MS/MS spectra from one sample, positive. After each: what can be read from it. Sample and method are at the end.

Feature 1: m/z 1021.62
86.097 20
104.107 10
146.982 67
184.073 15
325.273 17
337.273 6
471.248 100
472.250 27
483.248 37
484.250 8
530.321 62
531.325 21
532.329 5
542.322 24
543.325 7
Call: Low-mass fragments fit 104.107 C5H14NO+, 86.097 C5H12N+. tR 939 s.

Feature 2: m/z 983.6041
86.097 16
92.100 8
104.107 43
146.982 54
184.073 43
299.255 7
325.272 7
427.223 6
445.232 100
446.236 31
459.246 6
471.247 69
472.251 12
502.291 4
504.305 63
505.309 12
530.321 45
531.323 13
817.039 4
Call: Low-mass fragments fit 104.107 C5H14NO+, 86.097 C5H12N+. Possible markers: 104.107 (choline). tR 938 s.

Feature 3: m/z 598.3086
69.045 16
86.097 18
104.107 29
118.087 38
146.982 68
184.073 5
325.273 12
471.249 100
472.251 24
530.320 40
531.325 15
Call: Low-mass fragments fit 118.087 C5H12NO2+, 104.107 C5H14NO+, 86.097 C5H12N+, 69.045 C3H5N2+. Possible markers: 104.107 (choline). tR 938 s.

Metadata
Source: Theonella swinhoei
Acquired on: Q Exactive
Preparation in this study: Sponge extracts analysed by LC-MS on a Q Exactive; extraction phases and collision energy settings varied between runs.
Material: sponge tissue
Data set: Theonella swinhoei (white chemotype)
Accession: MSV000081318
